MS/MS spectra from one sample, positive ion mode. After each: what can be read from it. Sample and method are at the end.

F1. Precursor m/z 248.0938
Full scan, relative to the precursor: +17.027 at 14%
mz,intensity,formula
133.0344,100,C5H9O2S+
85.0299,22,C4H5O2+
87.0266,22,C4H7S+
84.0878,17,
248.0976,17,C10H18NO4S+ (precursor)
61.0118,13,C2H5S+
110.0628,13,
100.0791,9,
116.0721,9,C5H10NO2+
127.0273,9,
142.0898,9,
143.0865,9,
230.0813,9,
43.0214,4,
56.0524,4,
67.0622,4,
71.0473,4,
72.0840,4,
73.0872,4,
82.0705,4,
86.0670,4,
89.0399,4,C7H5+
97.0476,4,
99.0485,4,
102.0526,4,
105.0109,4,
113.0579,4,
114.0642,4,
Call: Best ion formula, uncertain: C10H18NO4S+. (p = 0.57). Retention 370 s.

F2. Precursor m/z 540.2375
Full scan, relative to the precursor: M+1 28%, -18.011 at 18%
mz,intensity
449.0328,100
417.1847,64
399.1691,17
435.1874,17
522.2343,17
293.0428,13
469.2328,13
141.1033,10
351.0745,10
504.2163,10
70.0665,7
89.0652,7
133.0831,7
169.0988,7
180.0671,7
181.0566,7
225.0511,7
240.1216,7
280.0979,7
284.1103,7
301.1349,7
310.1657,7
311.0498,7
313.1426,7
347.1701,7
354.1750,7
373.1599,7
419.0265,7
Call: Precursor loses H2O to 522.2343. Small ions: 70.0665 C4H8N+. Retention 369 s.

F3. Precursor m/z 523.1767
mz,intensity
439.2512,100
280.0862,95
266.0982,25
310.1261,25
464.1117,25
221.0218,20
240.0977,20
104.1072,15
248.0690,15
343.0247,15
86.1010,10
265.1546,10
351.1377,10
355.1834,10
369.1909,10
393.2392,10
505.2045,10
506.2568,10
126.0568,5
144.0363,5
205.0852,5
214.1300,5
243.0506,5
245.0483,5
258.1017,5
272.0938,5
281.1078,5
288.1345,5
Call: Precursor loses C3H9N to 464.1117. Small ions: 104.1072 C5H14NO+. Often a marker: 104.1072 (choline); isomers are possible. Retention 367 s.

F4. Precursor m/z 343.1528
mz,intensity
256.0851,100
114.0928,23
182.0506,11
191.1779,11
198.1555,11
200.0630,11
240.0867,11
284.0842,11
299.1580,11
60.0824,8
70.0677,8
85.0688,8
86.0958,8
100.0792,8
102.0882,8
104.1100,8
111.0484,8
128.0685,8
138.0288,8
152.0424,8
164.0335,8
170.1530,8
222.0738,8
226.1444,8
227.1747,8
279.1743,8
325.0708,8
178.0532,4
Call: Precursor loses C3H9N to 284.0842. Small ions: 86.0958 C5H12N+, 60.0824 C3H10N+. Retention 366 s.

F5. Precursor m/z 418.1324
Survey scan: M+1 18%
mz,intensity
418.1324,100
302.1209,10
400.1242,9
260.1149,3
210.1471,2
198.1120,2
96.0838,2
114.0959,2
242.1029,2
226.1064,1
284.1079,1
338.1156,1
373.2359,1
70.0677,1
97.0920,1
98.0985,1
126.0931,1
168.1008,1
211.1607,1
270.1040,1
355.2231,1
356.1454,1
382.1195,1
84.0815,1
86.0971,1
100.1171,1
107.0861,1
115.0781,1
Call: Precursor loses H2O to 400.1242, C6H8O6 to 242.1029. Small ions: 98.0985 C6H12N+, 86.0971 C5H12N+, 84.0815 C5H10N+. Retention 368 s.

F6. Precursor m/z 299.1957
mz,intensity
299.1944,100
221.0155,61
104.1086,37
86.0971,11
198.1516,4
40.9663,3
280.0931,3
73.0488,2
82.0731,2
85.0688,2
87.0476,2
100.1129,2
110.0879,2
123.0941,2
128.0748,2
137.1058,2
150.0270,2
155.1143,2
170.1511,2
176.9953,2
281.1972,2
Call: Small ions: 104.1086 C5H14NO+, 86.0971 C5H12N+. Often a marker: 104.1086 (choline), 86.0971 (leucine or isoleucine immonium); isomers are possible. Retention 366 s.

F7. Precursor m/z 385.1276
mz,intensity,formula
136.0630,100,
134.0266,82,
88.0245,31,
325.9912,11,
57.0362,9,
344.0717,9,
97.0297,7,C5H5O2+
241.1570,7,C12H21N2O3+
266.1027,7,
86.1010,5,
221.0175,5,
224.1266,5,
250.0760,5,
266.9951,5,
362.0810,5,
69.0364,3,
71.0130,3,
73.0296,3,
87.0463,3,
98.0984,3,
103.0403,3,
104.1172,3,
114.0943,3,
128.1082,3,
135.0126,3,
153.0682,3,
162.9787,3,
166.0681,3,
Call: Likely S-adenosylhomocysteine, Nc1ncnc2c1ncn2C1OC(CSCCC(N)C(=O)O)C(O)C1O (C14H20N6O5S, [M+H]+). Class: 5'-deoxyribonucleosides. (p = 0.86). Retention 366 s.
Possible structures for C14H20N6O5S [M+H]+ (probability): S-adenosylhomocysteine, Nc1ncnc2c1ncn2C1OC(CSCCC(N)C(=O)O)C(O)C1O 86%; none of these 14%

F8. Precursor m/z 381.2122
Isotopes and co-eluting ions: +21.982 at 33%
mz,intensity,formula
213.1256,100,C10H17N2O3+
202.0656,82,C15H8N+
70.0665,58,C4H8N+
237.1628,27,C13H21N2O2+
141.1050,24,
116.0707,16,C5H10NO2+
169.1043,9,
89.0638,6,
139.0444,6,
185.0434,6,
219.0769,6,C11H11N2O3+
267.1904,6,
284.1648,6,
83.0653,3,
84.0841,3,
126.0584,3,
128.0479,3,
129.0388,3,
156.0609,3,
167.0311,3,
195.1170,3,
214.9904,3,
221.0677,3,
226.1107,3,
227.0922,3,
239.1145,3,
242.0417,3,
243.0177,3,
Call: Best ion formula, uncertain: C18H29N4O5+. (p = 0.58). Retention 367 s.
Possible structures for C18H28N4O5 [M+H]+ (probability): CC(N)C(=O)N1CCCC1C(=O)N1CCCC1C(=O)N1CCCC1C(=O)O (in silico) 11%; none of these 89%

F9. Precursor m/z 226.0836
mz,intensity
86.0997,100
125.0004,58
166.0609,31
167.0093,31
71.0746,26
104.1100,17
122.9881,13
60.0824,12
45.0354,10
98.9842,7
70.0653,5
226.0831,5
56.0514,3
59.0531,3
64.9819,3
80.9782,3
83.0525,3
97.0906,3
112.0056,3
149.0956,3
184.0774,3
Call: Best ion formula, uncertain: C7H17NO5P+. Some main peaks are unassigned, so the spectrum may be mixed. Retention 366 s.

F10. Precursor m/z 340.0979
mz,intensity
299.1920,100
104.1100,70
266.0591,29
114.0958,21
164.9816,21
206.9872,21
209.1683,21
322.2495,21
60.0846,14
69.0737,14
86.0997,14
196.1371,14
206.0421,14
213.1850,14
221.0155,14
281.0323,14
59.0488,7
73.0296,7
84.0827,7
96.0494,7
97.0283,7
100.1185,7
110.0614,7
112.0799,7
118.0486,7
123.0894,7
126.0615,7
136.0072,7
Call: Small ions: 84.0827 C5H10N+, 73.0296 C3H5O2+, 59.0488 C3H7O+. Retention 366 s.

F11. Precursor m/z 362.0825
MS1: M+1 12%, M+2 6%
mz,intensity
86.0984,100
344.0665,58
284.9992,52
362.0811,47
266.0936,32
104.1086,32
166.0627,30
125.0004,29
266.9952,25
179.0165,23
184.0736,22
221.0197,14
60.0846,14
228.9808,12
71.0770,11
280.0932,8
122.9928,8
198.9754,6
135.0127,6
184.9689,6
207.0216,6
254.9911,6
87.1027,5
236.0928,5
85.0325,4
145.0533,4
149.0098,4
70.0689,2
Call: Small ions: 104.1086 C5H14NO+, 86.0984 C5H12N+. Often a marker: 104.1086 (choline); isomers are possible. Retention 367 s.

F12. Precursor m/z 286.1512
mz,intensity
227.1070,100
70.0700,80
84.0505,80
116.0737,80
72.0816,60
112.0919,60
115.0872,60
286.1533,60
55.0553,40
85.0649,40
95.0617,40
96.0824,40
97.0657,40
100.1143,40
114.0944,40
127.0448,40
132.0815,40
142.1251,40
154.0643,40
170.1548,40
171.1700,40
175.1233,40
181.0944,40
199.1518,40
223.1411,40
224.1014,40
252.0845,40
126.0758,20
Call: Small ions: 142.1251 C8H16NO+, 115.0872 C5H11N2O+, 100.1143 C6H14N+, 96.0824 C6H10N+, 95.0617 C5H7N2+, 72.0816 C4H10N+, 55.0553 C4H7+. Retention 369 s.

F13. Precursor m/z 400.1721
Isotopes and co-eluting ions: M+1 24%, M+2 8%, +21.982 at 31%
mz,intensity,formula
184.0736,100,C5H15NO4P+
104.1072,31,C5H14NO+
85.0325,9,
400.1720,8,C15H31NO9P+ (precursor)
86.1023,5,
145.0516,5,C6H9O4+
69.0352,3,
91.0401,3,
97.0297,3,
127.0417,3,
202.0616,3,
217.1096,3,
382.1689,3,
71.0770,2,
109.0318,2,
125.0098,2,
143.0749,2,
163.0631,2,
188.0837,2,
200.0531,2,
258.1017,2,
340.9587,2,
Call: Tentatively the lipid LPC 7:1;O2 (C15H30NO9P, [M+H]+). (p = 0.66). Retention 368 s.

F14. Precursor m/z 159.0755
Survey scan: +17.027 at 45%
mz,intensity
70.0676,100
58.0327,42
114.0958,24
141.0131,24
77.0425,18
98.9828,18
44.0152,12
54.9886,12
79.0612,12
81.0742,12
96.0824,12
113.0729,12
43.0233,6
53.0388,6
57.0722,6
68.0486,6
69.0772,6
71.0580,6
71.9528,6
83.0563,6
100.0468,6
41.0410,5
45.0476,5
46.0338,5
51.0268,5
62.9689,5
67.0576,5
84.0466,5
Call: Best ion formula, uncertain: C6H11N2O3+. Some main peaks are unassigned, so the spectrum may be mixed. Retention 369 s.

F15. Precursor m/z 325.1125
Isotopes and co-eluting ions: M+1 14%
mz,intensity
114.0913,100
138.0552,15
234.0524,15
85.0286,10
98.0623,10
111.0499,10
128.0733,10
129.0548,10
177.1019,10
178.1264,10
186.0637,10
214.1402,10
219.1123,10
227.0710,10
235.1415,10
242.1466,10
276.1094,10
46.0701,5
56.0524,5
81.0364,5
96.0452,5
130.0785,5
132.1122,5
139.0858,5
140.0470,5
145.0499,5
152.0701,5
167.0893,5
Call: Precursor loses C3H9NO2 to 234.0524. Small ions: 98.0623 C5H8NO+. Retention 368 s.

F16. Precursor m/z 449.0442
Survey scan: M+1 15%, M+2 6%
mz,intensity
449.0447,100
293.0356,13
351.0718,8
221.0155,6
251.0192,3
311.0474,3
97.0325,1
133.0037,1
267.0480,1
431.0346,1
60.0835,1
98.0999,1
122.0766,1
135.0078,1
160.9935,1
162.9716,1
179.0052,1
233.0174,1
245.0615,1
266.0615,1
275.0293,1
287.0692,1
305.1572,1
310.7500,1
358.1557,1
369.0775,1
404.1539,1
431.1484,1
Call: Formula candidates: C10H19N4O12P2+, score 0.29. Precursor loses H3PO4 to 351.0718. Retention 369 s.

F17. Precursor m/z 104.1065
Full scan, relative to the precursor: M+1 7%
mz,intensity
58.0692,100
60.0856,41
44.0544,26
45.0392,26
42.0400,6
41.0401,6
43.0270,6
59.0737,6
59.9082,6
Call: Ion formula C5H14NO+; adduct and structure open. Possibly formed in the source. Some main peaks are unassigned, so the spectrum may be mixed. Retention 366 s.

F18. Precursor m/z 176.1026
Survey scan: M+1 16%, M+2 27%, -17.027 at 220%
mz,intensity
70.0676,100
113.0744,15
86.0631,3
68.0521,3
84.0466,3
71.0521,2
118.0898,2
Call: Best ion formula, uncertain: C6H14N3O3+. This ion alone may not settle the call. Some main peaks are unassigned, so the spectrum may be mixed. Retention 369 s.

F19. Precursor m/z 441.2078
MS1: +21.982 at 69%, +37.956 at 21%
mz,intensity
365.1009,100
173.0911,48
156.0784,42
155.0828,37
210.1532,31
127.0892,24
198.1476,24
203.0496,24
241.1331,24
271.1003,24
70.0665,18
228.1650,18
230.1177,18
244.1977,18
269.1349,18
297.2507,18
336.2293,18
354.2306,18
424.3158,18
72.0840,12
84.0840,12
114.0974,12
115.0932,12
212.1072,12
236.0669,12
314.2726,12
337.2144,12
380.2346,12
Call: Small ions: 70.0665 C4H8N+. Often a marker: 70.0665 (proline immonium); isomers are possible. Retention 369 s.

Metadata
Sample origin: Haliotis discus hannai
Mass spectrometer: ABI Sciex 5600 TripleTOF
Study design: Juvenile Pacific abalone were acclimated at 10 °C or 30 °C for 62 days, then exposed to acute 31 °C heat stress. Hepatopancreas metabolomes were compared before and after heat exposure to study metabolic adaptation to heat.
Acclimation: 30 °C for 62 days
Material: hepatopancreas
Treatment: 31 °C acute heat for 3 hours
Method: positive ion mode, HILIC
This injection: chromatography: HILIC; Acquity UPLC BEH Amide (100 x 2.1mm, 1.7µm)
Study: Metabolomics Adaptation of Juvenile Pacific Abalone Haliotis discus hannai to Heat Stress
